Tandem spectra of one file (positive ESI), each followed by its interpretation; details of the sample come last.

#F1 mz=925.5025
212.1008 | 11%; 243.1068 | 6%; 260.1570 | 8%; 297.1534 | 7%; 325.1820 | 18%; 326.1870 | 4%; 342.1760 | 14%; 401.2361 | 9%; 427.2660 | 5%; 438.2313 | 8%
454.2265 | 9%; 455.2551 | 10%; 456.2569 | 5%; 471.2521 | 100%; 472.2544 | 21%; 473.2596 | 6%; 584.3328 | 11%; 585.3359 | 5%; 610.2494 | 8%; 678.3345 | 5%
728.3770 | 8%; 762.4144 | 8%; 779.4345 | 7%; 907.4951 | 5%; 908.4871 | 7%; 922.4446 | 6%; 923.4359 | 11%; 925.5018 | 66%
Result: Tentative composition C46H69N8O12+. Another ion of the same compound would help confirm this. (p = 0.68). Observed at 3.8 min.
Fragment ions: 243.1068 C8H19O8+; 325.1820 C10H25N6O6+; 610.2494 C30H36N5O9+; 925.5018 precursor

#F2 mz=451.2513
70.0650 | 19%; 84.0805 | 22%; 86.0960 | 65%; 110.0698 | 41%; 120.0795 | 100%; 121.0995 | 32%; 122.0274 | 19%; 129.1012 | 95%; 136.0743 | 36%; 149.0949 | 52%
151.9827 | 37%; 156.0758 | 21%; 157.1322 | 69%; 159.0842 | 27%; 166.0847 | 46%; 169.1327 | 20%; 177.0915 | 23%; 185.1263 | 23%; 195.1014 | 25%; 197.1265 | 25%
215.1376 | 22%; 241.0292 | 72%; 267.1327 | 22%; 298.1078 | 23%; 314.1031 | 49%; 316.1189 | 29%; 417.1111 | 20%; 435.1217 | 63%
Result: Tentative composition C20H36N4NaO6+. Another ion of the same compound would help confirm this. (p = 0.76). Observed at 3.8 min.
Fragment ions: 70.0650 C4H8N+; 84.0805 C5H10N+; 86.0960 C5H12N+; 136.0743 C6H8N4+•; 149.0949 C10H13O+; 151.9827 C3HN2NaO4+•; 156.0758 C6H10N3O2+; 157.1322 C8H17N2O+; 166.0847 C7H10N4O+•; 169.1327 C9H17N2O+; 177.0915 C11H13O2+; 185.1263 C7H18N2NaO2+; 195.1014 C11H15O3+; 215.1376 C10H19N2O3+; 241.0292 C6H8N3NaO6+•; 267.1327 C13H19N2O4+

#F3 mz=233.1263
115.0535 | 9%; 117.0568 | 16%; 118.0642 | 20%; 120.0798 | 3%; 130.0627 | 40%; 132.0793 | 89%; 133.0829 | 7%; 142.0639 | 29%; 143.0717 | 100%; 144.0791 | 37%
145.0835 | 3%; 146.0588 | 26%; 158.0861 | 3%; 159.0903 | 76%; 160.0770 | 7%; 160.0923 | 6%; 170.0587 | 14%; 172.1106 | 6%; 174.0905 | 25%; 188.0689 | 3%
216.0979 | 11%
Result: Precursor loses C3H9NO2 to 142.0639. Fragments with one fitting formula: 142.0639 C10H8N+, 118.0642 C8H8N+, 115.0535 C9H7+. Observed at 3.7 min.

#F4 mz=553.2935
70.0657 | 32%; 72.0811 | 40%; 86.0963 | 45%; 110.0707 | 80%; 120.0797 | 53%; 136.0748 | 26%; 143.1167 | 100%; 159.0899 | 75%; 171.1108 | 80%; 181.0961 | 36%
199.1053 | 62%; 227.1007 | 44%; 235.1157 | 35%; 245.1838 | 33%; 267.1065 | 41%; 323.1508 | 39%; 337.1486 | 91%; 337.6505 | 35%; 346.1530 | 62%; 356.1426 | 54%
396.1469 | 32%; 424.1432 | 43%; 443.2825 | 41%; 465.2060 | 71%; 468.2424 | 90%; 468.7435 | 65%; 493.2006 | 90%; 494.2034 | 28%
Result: Fragments with one fitting formula: 110.0707 C5H8N3+, 86.0963 C5H12N+, 72.0811 C4H10N+, 70.0657 C4H8N+. Observed at 3.7 min.

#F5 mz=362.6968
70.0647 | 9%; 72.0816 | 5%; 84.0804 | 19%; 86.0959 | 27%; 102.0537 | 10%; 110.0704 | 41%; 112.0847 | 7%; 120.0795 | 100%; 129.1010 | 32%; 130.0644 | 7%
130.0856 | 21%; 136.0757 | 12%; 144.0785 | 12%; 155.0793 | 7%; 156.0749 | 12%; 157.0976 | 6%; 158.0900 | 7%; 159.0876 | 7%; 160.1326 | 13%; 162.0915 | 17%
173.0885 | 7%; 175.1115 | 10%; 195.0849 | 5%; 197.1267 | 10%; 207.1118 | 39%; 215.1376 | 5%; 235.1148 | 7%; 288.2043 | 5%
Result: Fragments with one fitting formula: 136.0757 C8H10NO+, 130.0644 C9H8N+, 110.0704 C5H8N3+, 86.0959 C5H12N+, 84.0804 C5H10N+, 70.0647 C4H8N+. Observed at 3.7 min.

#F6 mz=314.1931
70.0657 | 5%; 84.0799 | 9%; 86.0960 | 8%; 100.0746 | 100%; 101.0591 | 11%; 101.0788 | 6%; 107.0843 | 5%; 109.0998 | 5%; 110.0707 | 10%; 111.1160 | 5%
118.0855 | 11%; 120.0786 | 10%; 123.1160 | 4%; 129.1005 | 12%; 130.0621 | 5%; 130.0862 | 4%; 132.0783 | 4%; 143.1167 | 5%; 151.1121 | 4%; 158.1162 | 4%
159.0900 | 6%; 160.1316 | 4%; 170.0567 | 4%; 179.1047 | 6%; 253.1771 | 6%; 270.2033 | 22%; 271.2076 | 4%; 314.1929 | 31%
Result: Candidate ion formulas, none certain: C14H29NNaO5+, score 0.16. Precursor loses CO2 to 270.2033. Fragments with one fitting formula: 118.0855 C5H12NO2+, 111.1160 C8H15+, 110.0707 C5H8N3+, 86.0960 C5H12N+, 84.0799 C5H10N+. Observed at 4.0 min.

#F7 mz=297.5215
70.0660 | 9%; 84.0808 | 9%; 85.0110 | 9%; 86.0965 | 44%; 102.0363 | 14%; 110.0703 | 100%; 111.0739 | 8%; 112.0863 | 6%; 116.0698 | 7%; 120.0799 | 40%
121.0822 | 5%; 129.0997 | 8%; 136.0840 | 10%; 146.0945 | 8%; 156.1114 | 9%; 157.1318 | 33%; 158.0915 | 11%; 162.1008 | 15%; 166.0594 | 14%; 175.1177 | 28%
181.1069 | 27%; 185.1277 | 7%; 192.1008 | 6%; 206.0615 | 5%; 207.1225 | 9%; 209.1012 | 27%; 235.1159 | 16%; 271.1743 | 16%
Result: Fragments with one fitting formula: 86.0965 C5H12N+, 84.0808 C5H10N+. Observed at 3.9 min.

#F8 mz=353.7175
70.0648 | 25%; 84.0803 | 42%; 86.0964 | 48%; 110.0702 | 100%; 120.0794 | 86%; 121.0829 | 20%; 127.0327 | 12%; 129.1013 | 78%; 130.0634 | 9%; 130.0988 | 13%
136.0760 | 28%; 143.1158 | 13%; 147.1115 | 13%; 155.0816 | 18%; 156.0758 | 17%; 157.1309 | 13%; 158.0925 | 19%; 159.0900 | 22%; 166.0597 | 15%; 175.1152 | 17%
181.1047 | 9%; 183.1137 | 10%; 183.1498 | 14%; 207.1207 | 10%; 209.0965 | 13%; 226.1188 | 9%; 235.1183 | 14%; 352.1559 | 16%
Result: Fragments with one fitting formula: 136.0760 C8H10NO+, 110.0702 C5H8N3+, 86.0964 C5H12N+, 84.0803 C5H10N+, 70.0648 C4H8N+. Observed at 3.9 min.

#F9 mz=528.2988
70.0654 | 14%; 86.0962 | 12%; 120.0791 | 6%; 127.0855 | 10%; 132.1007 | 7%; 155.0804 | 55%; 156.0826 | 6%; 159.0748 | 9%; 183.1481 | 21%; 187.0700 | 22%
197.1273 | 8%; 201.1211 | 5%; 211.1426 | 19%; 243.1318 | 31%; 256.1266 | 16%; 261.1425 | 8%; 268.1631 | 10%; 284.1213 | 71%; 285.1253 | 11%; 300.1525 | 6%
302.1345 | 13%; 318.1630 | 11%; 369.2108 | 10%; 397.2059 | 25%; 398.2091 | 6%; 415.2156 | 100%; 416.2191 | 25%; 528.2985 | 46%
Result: Fragments with one fitting formula: 86.0962 C5H12N+, 70.0654 C4H8N+. Observed at 3.6 min.

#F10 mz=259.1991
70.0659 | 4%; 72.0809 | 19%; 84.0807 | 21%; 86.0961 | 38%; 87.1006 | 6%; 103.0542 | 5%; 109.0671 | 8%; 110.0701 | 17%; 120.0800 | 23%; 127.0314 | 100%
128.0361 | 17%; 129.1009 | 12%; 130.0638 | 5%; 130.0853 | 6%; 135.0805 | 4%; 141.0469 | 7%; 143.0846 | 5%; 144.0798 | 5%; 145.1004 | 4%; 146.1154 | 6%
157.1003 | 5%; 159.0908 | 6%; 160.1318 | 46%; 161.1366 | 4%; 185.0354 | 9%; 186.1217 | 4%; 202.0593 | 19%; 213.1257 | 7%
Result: Unknown. Observed at 3.9 min.

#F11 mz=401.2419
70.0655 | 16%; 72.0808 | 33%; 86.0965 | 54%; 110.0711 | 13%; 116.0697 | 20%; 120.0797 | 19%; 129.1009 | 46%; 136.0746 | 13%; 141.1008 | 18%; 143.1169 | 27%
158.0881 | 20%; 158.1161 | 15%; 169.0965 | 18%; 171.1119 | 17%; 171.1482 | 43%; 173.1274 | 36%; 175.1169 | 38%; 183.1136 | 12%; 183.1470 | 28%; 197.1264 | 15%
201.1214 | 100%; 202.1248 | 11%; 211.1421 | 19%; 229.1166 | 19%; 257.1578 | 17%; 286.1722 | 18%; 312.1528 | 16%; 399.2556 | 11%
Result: Fragments with one fitting formula: 116.0697 C5H10NO2+, 86.0965 C5H12N+, 72.0808 C4H10N+, 70.0655 C4H8N+. Observed at 3.4 min.

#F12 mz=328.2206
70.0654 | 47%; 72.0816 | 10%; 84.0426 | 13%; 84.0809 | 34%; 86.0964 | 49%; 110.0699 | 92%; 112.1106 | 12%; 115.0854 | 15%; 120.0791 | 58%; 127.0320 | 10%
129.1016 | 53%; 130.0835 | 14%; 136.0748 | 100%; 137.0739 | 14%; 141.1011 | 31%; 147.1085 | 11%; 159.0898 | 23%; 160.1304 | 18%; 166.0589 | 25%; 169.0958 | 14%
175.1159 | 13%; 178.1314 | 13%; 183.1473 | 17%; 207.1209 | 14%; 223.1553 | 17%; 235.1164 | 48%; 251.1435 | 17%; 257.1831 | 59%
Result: Fragments with one fitting formula: 115.0854 C5H11N2O+, 86.0964 C5H12N+, 84.0809 C5H10N+, 70.0654 C4H8N+. Observed at 3.8 min.

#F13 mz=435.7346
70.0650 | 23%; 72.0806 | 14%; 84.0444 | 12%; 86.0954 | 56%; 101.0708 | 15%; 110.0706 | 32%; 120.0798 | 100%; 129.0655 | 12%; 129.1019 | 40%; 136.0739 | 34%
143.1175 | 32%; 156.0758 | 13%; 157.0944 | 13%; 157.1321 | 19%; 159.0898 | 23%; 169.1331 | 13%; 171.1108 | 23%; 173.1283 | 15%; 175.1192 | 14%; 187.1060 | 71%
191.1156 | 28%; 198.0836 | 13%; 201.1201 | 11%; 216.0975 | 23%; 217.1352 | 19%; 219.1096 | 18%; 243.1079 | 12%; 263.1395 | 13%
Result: Fragments with one fitting formula: 169.1331 C9H17N2O+, 156.0758 C6H10N3O2+, 143.1175 C7H15N2O+, 129.0655 C5H9N2O2+, 110.0706 C5H8N3+, 101.0708 C4H9N2O+, 86.0954 C5H12N+, 84.0444 C4H6NO+, 72.0806 C4H10N+, 70.0650 C4H8N+. Observed at 3.6 min.

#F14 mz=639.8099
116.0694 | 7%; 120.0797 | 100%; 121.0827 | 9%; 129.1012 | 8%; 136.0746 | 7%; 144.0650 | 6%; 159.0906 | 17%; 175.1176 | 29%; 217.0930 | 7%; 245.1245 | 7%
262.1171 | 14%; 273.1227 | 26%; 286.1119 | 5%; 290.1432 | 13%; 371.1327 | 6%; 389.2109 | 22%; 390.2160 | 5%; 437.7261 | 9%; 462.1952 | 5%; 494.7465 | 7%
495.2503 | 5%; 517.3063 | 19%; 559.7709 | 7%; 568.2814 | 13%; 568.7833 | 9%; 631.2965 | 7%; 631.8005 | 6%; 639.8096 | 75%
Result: Fragments with one fitting formula: 159.0906 C10H11N2+, 144.0650 C6H10NO3+, 116.0694 C5H10NO2+. Observed at 3.7 min.

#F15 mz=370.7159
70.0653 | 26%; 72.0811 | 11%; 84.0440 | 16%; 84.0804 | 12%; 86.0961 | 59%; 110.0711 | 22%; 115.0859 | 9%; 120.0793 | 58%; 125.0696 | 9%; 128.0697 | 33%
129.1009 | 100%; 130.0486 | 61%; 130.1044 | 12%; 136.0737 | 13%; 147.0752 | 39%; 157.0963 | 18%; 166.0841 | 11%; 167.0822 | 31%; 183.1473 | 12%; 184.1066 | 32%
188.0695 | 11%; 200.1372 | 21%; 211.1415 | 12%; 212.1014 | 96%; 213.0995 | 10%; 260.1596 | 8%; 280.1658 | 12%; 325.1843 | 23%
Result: Fragments with one fitting formula: 147.0752 C5H11N2O3+, 115.0859 C5H11N2O+, 86.0961 C5H12N+, 84.0804 C5H10N+, 84.0440 C4H6NO+, 72.0811 C4H10N+, 70.0653 C4H8N+. Observed at 3.9 min.

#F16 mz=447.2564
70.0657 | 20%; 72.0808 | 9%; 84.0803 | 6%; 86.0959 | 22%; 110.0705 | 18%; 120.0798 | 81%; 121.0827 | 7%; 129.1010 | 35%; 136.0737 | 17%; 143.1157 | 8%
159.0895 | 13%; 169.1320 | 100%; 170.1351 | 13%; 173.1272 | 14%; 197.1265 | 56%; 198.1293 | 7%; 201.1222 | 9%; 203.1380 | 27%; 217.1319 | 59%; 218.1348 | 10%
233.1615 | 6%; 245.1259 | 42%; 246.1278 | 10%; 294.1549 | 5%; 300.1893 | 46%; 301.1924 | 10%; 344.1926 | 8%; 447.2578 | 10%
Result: Fragments with one fitting formula: 110.0705 C5H8N3+, 86.0959 C5H12N+, 84.0803 C5H10N+, 72.0808 C4H10N+, 70.0657 C4H8N+. Observed at 4.0 min.

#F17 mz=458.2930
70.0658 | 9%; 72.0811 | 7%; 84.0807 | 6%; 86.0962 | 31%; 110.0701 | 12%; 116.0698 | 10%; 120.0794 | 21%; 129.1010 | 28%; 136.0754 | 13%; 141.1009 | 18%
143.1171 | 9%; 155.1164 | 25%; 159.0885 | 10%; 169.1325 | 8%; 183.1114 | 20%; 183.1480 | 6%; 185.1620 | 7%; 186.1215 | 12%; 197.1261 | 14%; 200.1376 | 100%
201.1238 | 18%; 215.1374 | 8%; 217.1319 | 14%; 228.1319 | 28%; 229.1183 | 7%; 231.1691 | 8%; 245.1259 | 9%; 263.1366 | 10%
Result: Fragments with one fitting formula: 136.0754 C8H10NO+, 116.0698 C5H10NO2+, 86.0962 C5H12N+, 84.0807 C5H10N+, 72.0811 C4H10N+. Observed at 3.8 min.

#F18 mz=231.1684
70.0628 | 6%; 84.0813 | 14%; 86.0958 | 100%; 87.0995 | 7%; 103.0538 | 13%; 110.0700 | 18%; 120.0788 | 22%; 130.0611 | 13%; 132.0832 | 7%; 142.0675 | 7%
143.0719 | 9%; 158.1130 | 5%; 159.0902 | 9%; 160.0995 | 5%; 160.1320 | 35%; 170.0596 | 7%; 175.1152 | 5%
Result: Fragments with one fitting formula: 86.0958 C5H12N+. Observed at 3.5 min.

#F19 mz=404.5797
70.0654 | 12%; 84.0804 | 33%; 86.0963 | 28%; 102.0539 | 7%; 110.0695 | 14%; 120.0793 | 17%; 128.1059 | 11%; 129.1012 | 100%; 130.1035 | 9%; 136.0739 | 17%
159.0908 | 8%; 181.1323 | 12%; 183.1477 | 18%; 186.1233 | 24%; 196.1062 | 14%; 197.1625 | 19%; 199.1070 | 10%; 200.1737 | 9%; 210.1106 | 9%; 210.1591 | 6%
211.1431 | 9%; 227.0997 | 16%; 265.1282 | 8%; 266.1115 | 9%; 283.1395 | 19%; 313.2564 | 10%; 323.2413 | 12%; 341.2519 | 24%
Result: Fragments with one fitting formula: 159.0908 C10H11N2+, 102.0539 C4H8NO2+, 86.0963 C5H12N+, 84.0804 C5H10N+, 70.0654 C4H8N+. Observed at 3.9 min.

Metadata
Source given for the study: food metagenome
Instrument: maXis
Study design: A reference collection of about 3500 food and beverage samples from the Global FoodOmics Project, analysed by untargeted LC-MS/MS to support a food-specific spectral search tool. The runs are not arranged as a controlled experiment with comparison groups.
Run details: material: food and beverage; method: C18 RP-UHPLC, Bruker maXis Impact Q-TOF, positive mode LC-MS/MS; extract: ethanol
Title: Global Foodomics dataset 3500
Tags: food
